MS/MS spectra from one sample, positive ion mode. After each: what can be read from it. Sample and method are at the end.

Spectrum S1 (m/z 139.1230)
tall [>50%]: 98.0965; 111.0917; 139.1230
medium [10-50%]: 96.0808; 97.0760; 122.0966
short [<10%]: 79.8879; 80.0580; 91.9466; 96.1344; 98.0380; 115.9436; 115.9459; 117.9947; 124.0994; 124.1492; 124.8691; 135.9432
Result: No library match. No confident formula. Low-mass fragments fit 122.0966 C8H12N+, 111.0917 C6H11N2+, 98.0965 C6H12N+, 97.0760 C5H9N2+, 96.0808 C6H10N+. Observed at 53.7 min.

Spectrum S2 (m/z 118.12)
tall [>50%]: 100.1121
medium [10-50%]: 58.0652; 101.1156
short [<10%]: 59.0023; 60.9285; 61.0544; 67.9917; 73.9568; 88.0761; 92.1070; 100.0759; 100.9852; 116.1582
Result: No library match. No confident formula. Low-mass fragments fit 58.0652 C3H8N+. Observed at 49.7 min.

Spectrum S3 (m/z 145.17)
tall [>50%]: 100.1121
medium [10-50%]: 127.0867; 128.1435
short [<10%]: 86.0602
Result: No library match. No confident formula. Low-mass fragments fit 128.1435 C8H18N+, 100.1121 C6H14N+. Observed at 48.5 min.

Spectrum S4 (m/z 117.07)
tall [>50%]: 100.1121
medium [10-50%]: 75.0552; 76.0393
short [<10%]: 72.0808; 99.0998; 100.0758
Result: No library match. No confident formula. Observed at 46.5 min.

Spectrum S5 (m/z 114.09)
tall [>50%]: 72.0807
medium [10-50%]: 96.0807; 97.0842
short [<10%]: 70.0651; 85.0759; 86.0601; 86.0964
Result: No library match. No confident formula. Low-mass fragments fit 96.0807 C6H10N+, 86.0964 C5H12N+, 72.0807 C4H10N+, 70.0651 C4H8N+. Observed at 54.8 min.

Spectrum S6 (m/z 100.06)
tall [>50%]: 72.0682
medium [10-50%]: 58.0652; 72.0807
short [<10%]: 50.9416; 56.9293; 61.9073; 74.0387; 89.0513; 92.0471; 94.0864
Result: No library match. No confident formula. Observed at 48.5 min.

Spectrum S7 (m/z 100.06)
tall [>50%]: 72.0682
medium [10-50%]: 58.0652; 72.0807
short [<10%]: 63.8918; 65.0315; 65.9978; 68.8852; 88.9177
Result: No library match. No confident formula. Observed at 50.9 min.

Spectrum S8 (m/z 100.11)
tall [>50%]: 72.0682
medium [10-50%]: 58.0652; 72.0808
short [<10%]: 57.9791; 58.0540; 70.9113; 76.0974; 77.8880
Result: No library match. No confident formula. Observed at 50.8 min.

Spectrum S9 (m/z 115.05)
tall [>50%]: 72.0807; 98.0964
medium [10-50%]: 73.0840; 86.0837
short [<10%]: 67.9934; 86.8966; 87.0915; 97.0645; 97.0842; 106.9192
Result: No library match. No confident formula. Observed at 46.8 min.

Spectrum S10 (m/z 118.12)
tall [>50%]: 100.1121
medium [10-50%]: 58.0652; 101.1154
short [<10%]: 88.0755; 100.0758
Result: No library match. No confident formula. Low-mass fragments fit 58.0652 C3H8N+. Observed at 48.0 min.

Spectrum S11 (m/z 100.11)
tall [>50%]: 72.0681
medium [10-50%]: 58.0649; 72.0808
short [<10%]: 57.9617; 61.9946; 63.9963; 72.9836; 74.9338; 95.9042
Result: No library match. No confident formula. Low-mass fragments fit 58.0649 C3H8N+. Observed at 49.2 min.

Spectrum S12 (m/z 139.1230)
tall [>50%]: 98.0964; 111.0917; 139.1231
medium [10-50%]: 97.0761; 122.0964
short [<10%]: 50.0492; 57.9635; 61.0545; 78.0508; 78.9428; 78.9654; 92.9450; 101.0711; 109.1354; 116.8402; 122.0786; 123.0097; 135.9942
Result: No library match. No confident formula. Low-mass fragments fit 122.0964 C8H12N+, 111.0917 C6H11N2+, 98.0964 C6H12N+, 97.0761 C5H9N2+. Observed at 54.3 min.

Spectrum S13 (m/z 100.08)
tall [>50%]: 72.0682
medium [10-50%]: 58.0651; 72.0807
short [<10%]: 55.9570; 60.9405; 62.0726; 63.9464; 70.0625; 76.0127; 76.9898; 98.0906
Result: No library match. No confident formula. Observed at 51.5 min.

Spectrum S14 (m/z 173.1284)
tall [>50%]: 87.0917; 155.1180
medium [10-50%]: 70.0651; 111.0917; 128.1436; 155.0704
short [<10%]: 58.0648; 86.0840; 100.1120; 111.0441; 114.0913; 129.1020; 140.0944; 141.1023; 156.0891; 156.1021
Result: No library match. No confident formula. Low-mass fragments fit 111.0917 C6H11N2+, 100.1120 C6H14N+, 87.0917 C4H11N2+, 70.0651 C4H8N+. Commonly read as 70.0651 (proline immonium), though other structures fit. Observed at 47.2 min.

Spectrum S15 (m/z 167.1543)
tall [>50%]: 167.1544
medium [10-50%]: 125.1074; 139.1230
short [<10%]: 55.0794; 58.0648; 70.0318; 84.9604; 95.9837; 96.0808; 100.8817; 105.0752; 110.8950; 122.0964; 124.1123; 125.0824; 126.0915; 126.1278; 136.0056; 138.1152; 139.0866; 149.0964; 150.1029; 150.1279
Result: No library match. No confident formula. Low-mass fragments fit 150.1279 C10H16N+, 139.1230 C8H15N2+, 126.1278 C8H16N+, 125.1074 C7H13N2+, 124.1123 C8H14N+, 122.0964 C8H12N+, 96.0808 C6H10N+, 58.0648 C3H8N+. Observed at 51.2 min.

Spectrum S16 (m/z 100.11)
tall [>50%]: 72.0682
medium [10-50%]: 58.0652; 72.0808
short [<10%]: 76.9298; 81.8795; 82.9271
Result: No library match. No confident formula. Observed at 50.2 min.

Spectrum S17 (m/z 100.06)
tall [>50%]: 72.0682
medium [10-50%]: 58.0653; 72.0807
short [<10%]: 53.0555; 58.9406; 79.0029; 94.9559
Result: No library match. No confident formula. Observed at 51.4 min.

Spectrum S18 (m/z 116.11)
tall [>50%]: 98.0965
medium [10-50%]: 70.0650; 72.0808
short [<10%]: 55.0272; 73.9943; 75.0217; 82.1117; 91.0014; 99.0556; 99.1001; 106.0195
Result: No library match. No confident formula. Observed at 47.0 min.

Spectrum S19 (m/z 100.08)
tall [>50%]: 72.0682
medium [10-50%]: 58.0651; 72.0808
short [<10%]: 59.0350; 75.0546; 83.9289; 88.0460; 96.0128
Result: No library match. No confident formula. Observed at 49.3 min.

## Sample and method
Source given for the study: environmental samples
MS platform: LTQ Orbitrap Velos Pro
Sample: setting: West Elk stream; material: stream water; microcosm type: abiotic; treatment: DBNPA biocide; health: hydraulic fracturing unimpacted; time: day 21
Title: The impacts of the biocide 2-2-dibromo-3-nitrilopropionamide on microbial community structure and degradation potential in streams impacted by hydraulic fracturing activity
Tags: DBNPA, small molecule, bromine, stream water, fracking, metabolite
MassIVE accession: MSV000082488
